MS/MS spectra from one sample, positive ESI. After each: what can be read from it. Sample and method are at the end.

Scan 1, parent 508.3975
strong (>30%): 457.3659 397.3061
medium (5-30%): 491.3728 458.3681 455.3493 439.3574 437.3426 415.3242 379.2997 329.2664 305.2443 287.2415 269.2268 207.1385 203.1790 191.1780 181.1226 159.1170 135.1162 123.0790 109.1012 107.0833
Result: Peaks explained: 455.3493 C30H47O3+, 397.3061 C27H41O2+, 329.2664 C19H37O4+, 305.2443 C20H33O2+. C30H54NO5+; most likely C30H50O5 as [M+NH4]+. No structure assigned. Retention time: 5.7 min.

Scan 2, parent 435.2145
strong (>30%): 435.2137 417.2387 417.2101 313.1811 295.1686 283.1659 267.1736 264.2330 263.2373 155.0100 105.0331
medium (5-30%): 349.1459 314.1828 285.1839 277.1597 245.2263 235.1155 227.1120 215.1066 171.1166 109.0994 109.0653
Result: Tentative composition C27H31O5+. A better scan would help confirm this. Retention time: 6.0 min.

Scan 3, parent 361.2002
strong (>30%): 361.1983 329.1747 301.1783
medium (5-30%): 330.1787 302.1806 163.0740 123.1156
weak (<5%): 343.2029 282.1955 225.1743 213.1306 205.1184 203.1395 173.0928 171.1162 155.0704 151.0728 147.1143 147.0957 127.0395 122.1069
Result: Mass differences fit C2H4O2 to 301.1783. Fragment formulas: 301.1783 C19H25O3+, 123.1156 C9H15+. C21H29O5+; most likely C21H28O5 as [M+H]+. No structure assigned. Retention time: 5.8 min.

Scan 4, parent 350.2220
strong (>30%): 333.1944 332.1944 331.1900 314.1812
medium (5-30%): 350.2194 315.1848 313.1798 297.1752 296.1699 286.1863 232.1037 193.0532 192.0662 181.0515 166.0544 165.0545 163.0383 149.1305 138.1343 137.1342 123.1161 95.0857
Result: Mass differences fit NH3 to 333.1944. Small ions: 123.1161 C9H15+, 95.0857 C7H11+. Formula: undetermined. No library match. Retention time: 6.0 min.

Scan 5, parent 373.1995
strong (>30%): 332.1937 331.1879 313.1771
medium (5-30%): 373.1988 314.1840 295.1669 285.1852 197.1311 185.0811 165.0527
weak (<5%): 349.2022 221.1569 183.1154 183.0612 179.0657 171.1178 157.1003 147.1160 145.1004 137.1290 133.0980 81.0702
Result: Mass differences fit C2H2O to 331.1879, C2H4O2 to 313.1771. Peaks explained: 331.1879 C20H27O4+, 313.1771 C20H25O3+, 295.1669 C20H23O2+, 197.1311 C15H17+, 165.0527 C9H9O3+. C22H29O5+; most likely C22H28O5 as [M+H]+. No structure assigned. Retention time: 6.0 min.

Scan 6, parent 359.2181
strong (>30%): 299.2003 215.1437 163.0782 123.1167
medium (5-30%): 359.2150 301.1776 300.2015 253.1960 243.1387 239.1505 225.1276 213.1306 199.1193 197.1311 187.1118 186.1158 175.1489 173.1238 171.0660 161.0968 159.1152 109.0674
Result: Fragments: 197.1311 C15H17+, 159.1152 C12H15+, 123.1167 C9H15+. Tentative composition C20H32NaO4+. Retention time: 5.8 min.

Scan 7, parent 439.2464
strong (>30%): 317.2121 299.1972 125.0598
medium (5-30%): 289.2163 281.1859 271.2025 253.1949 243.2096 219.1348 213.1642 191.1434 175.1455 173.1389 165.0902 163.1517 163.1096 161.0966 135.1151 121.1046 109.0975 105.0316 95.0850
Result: Peaks explained: 299.1972 C20H27O2+, 271.2025 C19H27O+. The ion is C27H35O5+. Retention time: 5.9 min.

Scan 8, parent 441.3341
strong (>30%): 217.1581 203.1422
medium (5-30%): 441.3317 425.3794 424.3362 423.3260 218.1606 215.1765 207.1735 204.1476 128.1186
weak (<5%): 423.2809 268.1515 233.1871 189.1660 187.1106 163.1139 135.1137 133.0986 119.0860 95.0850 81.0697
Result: Main product ions: 217.1581 C15H21O+, 207.1735 C14H23O+, 203.1422 C14H19O+. C29H45O3+; most likely C29H44O3 as [M+H]+. No structure assigned. Likely class: Prenol lipids. Retention time: 5.9 min.
Chance of each structure for C29H44O3 [M+H]+: CC1(C)CCC2=C(C1)C1=CCC3C4(C)CCC(O)C(C)(CO)C4CCC3(C)C1(C)CC2=O (in silico): 0.11; CC1(C)CCC2=C(C1)C1(C)CCC3C(C)(CCC4C(C)(C)C(O)C(O)CC34C)C1=CC2=O: 0.04; something else: 0.85

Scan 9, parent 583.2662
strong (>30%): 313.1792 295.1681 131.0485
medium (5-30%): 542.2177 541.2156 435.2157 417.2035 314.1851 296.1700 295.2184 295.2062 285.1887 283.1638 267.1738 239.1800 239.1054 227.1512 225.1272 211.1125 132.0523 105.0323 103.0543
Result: Mass differences fit C3H6 to 541.2156. Fragments: 541.2156 C33H33O7+, 435.2157 C27H31O5+, 295.1681 C20H23O2+, 267.1738 C19H23O+, 131.0485 C9H7O+, 105.0323 C7H5O+. The ion is C36H39O7+. Retention time: 5.9 min.

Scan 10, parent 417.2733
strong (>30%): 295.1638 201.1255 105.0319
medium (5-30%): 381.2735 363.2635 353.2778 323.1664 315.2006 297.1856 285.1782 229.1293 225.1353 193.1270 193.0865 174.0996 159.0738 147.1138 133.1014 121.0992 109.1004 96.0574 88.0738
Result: Small ions: 109.1004 C8H13+. Formula: undetermined. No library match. Retention time: 5.9 min.

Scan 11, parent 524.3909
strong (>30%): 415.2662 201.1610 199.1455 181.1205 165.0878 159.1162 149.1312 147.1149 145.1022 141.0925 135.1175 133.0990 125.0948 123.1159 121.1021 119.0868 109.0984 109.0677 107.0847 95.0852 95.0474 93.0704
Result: Small ions: 159.1162 C12H15+, 107.0847 C8H11+, 95.0852 C7H11+. Formula: undetermined. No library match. Retention time: 5.9 min.

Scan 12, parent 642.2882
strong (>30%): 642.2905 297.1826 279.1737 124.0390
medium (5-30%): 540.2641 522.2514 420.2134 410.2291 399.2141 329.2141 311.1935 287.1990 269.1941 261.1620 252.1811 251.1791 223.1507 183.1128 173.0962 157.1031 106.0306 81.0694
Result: Small ions: 124.0390 C6H6NO2+, 81.0694 C6H9+. Formula: undetermined. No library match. Retention time: 6.0 min.

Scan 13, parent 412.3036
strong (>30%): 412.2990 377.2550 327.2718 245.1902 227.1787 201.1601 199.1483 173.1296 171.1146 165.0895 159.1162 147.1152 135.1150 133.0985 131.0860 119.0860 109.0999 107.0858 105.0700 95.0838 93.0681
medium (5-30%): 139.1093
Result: Small ions: 159.1162 C12H15+, 109.0999 C8H13+. Formula: undetermined. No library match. Retention time: 5.7 min.

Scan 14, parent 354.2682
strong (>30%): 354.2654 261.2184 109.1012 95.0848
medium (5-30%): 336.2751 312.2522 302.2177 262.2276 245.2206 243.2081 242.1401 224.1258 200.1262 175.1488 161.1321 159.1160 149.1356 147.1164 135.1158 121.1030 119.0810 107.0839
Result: Small ions: 109.1012 C8H13+, 107.0839 C8H11+, 95.0848 C7H11+. Formula: undetermined. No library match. Retention time: 5.7 min.

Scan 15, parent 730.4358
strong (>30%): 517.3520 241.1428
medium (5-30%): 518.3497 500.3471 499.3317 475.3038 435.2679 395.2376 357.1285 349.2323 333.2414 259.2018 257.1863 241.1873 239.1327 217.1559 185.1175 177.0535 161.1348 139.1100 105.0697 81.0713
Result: Small ions: 105.0697 C8H9+. Formula: undetermined. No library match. Retention time: 5.9 min.

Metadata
Sample origin: Euphorbia lagascae
Instrument: maXis
Material: whole plant, pooled specimens
Method: LC-MS/MS reverse phase C18, ESI positive, qTOF maXis II
Setting: botanical garden greenhouse
Extract: ethyl acetate then acetonitrile
Project: Metabolomic profiles of 43 Euphorbia species
Keywords: Euphorbia, LC-MS
